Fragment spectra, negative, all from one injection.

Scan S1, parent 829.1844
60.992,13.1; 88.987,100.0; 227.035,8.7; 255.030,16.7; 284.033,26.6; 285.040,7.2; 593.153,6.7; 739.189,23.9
Ion formula probably C38H37O21-. CE 27.5.

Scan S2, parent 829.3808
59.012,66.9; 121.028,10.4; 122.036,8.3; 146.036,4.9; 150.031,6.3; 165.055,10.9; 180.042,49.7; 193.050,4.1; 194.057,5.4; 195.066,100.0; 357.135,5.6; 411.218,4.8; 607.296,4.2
Fragments with one fitting formula: 150.031 C6H4N3O2-, 122.036 C5H4N3O-. Formula: undetermined. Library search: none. CE 27.5.

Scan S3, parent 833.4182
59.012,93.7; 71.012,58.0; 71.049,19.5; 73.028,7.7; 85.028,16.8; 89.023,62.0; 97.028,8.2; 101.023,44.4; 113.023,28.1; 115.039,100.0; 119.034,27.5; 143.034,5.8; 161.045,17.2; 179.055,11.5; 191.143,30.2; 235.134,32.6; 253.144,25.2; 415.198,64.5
Composition C40H65O18-; not identified further. CE 27.5.

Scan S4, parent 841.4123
229.160,11.4 = C16H21O-; 317.247,21.5; 321.071,21.8; 323.089,6.8 = C14H15N2O7-; 329.085,17.3; 369.153,12.6 = C28H19N-•; 371.166,7.4 = C25H23O3-; 373.184,29.4; 391.196,14.1; 395.168,11.7 = C15H27N2O10-; 397.184,13.4 = C15H29N2O10-; 407.144,17.5 = C31H19O-; 409.160,9.0 = C31H21O-; 415.197,15.9 = C20H31O9-; 417.174,92.5 = C14H29N2O12-; 441.173,92.7 = C16H29N2O12-; 453.150,100.0 = C32H21O3-; 477.150,87.9 = C19H27NO13-•
Ion formula probably C44H61N2O14-. (p = 0.68). CE 27.5.

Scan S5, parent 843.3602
59.012,59.8; 121.028,15.1 = C5H3N3O-•; 122.036,10.3 = C5H4N3O-; 150.031,10.1 = C6H4N3O2-; 165.054,11.6 = C7H7N3O2-•; 180.042,58.5 = C7H6N3O3-; 194.058,4.4 = C8H8N3O3-; 195.066,100.0; 377.176,9.1 = C24H25O4-; 389.177,6.7; 395.186,5.7 = C24H27O5-; 407.187,18.8; 425.197,4.8 = C25H29O6-; 603.258,4.1
Ion formula probably C48H51N4O10-. (p = 0.51). CE 27.5.

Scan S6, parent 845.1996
88.987,7.0; 151.003,5.2; 243.030,8.8 = C13H7O5-; 255.030,24.7; 271.025,47.8; 300.028,100.0 = C15H8O7-•; 301.034,7.4; 755.204,53.4 = C33H39O20- (C2H2O4 lost)
Ion C35H41O24-, likely [M+HCOO]- of C34H40O22; structure open. Likely class: Flavonoids. (p = 0.89). CE 27.5.

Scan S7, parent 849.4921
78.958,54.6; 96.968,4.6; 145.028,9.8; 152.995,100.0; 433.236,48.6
Ion formula probably C46H74O12P-. CE 27.5.

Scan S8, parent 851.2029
257.009,6.2; 258.017,4.3; 285.004,5.8; 286.013,4.7; 287.020,4.5; 300.028,8.7; 301.036,6.7 = C15H9O7-; 315.015,23.4; 328.024,4.6; 329.030,23.2 = C16H9O8-; 330.038,19.9 = C16H10O8-•; 343.046,29.2 = C17H11O8-; 344.054,29.0 = C17H12O8-•; 345.062,88.9 = C17H13O8-; 653.173,100.0 = C29H33O17-; 815.225,13.5 = C35H43O22- (HCl lost)
Ion formula probably C35H44ClO22-. (p = 0.67). CE 27.5.

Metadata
Organism listed for the study: Ginkgo biloba
Acquired on: Q Exactive
Project: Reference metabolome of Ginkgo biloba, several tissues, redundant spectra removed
